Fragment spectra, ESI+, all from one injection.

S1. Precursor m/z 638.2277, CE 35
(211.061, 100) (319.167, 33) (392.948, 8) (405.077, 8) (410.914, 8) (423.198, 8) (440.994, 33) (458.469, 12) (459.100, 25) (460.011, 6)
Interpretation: Tentative composition C26H40NO17+. A better scan would help confirm this. (p = 0.81). Elutes at 2625 s.
Peak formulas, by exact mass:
  211.061 C10H11O5+

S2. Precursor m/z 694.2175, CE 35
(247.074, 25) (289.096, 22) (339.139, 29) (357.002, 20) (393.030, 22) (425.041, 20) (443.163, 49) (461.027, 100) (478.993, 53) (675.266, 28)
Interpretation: Formula: undetermined. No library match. Elutes at 2645 s.

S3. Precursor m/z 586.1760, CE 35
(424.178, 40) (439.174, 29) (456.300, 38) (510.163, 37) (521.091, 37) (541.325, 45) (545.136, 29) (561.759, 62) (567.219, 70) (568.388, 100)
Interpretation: Tentative composition C25H32NO15+. Much of the strong signal is not assigned to this ion. Elutes at 2649 s.

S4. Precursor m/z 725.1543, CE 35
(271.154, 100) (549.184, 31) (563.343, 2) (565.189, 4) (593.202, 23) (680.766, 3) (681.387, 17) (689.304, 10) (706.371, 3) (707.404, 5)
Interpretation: Formula candidates: C35H35O13P2+ (60% of fragment height). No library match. Elutes at 2656 s.

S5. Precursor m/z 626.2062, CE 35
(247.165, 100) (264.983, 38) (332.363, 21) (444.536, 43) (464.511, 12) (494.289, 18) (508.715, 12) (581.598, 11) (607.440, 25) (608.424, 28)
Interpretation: Tentative composition C28H36NO15+. A better scan would help confirm this. Much of the strong signal is not assigned to this ion. Elutes at 2673 s.

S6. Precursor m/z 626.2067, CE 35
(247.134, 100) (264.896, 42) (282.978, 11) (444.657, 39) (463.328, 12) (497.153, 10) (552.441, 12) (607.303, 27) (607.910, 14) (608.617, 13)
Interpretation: Tentative composition C28H36NO15+. Much of the strong signal is not assigned to this ion. Elutes at 2674 s.

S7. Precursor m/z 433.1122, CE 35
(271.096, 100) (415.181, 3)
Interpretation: Tentative composition C21H21O10+. (p = 0.86). Elutes at 2681 s.
Peak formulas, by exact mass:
  271.096 C16H15O4+

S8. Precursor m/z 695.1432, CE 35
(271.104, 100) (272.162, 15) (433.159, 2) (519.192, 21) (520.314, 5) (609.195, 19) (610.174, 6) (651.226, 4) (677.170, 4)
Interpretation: Formula: undetermined. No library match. Elutes at 2682 s.

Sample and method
Listed for the study as a whole: Petroselinum crispum, blank sample
Instrument: LTQ-FT (Thermo Fisher Scientific)
Sample metadata: treatment: cultivation shelf grown; cultivar: Paramount; tissue: root; organism: Petroselinum crispum
Data set: LC-MS analysis of parsley
Accession: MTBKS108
